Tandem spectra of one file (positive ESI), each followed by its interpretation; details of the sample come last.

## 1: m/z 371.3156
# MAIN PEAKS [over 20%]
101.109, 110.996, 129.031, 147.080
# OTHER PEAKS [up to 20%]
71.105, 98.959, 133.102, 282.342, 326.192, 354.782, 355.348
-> Ion formula C22H43O4+; adduct and structure open. This scan alone may not settle the call. Much of the strong signal is not assigned to this ion. RT = 14.1 min

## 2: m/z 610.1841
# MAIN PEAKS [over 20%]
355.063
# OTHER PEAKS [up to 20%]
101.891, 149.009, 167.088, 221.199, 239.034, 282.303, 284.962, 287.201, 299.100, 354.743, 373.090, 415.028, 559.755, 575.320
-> Reads as siloxane background ion. This scan alone may not settle the call. RT = 14.2 min

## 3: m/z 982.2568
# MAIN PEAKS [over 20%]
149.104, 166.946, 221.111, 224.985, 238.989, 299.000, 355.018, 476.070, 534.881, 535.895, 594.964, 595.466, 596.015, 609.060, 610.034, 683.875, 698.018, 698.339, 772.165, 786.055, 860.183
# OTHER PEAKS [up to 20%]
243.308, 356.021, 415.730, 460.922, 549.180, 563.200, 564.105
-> Reads as siloxane background ion. This scan alone may not settle the call. RT = 14.2 min

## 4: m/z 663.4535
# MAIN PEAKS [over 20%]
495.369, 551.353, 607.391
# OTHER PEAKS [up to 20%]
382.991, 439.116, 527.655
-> Ion formula C42H64O4P+; adduct and structure open. This scan alone may not settle the call. Much of the strong signal is not assigned to this ion. RT = 14.2 min

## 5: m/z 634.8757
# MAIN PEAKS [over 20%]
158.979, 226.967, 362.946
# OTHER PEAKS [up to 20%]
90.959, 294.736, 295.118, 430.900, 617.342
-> Reads as inorganic or metal-containing ion. RT = 14.2 min

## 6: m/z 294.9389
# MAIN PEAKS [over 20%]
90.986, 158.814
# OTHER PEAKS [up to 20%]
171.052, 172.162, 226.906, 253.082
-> Reads as inorganic or metal-containing ion. RT = 14.2 min

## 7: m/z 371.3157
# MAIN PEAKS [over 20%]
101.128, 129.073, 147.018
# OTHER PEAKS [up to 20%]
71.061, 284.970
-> Ion formula C22H43O4+; adduct and structure open. This scan alone may not settle the call. Much of the strong signal is not assigned to this ion. RT = 14.2 min

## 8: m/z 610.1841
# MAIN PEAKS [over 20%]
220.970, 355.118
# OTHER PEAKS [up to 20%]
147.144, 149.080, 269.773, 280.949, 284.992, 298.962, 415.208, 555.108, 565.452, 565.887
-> Reads as siloxane background ion. This scan alone may not settle the call. RT = 14.2 min

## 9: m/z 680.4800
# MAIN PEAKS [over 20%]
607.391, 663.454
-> Ion formula probably C42H67NO4P+. Another ion of the same compound would help confirm this. RT = 14.2 min.
Peak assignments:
- 663.454 = C42H64O4P+
- 607.391 = C38H56O4P+

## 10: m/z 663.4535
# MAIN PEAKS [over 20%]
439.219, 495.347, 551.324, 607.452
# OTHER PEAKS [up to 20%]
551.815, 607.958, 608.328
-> Ion formula C42H64O4P+; adduct and structure open. This scan alone may not settle the call. RT = 14.2 min

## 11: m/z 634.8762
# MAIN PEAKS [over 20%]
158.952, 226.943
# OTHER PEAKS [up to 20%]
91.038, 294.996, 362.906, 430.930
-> Reads as inorganic or metal-containing ion. RT = 14.2 min

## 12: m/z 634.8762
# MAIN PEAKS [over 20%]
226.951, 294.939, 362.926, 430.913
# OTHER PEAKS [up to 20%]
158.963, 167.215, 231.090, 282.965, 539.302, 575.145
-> Reads as inorganic or metal-containing ion. RT = 14.2 min

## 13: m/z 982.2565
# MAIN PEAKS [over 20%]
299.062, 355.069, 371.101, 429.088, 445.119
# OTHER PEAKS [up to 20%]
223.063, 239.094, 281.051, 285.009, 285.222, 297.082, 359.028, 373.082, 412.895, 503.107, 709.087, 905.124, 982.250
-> Reads as siloxane background ion. RT = 14.3 min

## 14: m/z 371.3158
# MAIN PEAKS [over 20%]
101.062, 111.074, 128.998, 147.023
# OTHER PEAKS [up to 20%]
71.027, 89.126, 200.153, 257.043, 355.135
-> Ion formula C22H43O4+; adduct and structure open. This scan alone may not settle the call. Much of the strong signal is not assigned to this ion. RT = 14.3 min

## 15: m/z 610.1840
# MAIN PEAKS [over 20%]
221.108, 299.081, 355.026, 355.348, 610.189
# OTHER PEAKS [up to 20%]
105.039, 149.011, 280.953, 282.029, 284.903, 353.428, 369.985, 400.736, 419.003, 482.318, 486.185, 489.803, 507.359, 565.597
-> Reads as siloxane background ion. This scan alone may not settle the call. RT = 14.3 min

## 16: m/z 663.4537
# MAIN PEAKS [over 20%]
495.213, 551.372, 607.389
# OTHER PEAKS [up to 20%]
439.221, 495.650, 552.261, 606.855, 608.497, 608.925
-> Ion formula C42H64O4P+; adduct and structure open. This scan alone may not settle the call. RT = 14.3 min

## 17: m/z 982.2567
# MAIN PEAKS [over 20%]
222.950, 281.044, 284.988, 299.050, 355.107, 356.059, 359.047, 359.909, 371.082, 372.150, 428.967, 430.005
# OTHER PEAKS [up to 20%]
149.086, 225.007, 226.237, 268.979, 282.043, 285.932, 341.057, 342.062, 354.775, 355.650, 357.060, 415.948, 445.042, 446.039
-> Reads as siloxane background ion. This scan alone may not settle the call. RT = 14.3 min

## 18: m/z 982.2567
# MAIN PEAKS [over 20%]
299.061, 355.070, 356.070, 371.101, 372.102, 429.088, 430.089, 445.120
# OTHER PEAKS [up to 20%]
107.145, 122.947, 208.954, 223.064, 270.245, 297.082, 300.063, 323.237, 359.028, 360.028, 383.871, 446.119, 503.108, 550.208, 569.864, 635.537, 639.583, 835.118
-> Reads as siloxane background ion. This scan alone may not settle the call. RT = 14.3 min

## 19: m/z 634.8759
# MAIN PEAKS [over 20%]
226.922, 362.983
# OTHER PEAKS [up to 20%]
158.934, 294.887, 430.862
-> Reads as inorganic or metal-containing ion. RT = 14.3 min

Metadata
Species: Komagataella phaffii
Acquired on: Orbitrap ID-X
Run details: material: yeast cells; method: reverse phase, positive mode, MSn (MS3) on Orbitrap ID-X
Study: Komagataella phaffii lipids RP IDX
Accession: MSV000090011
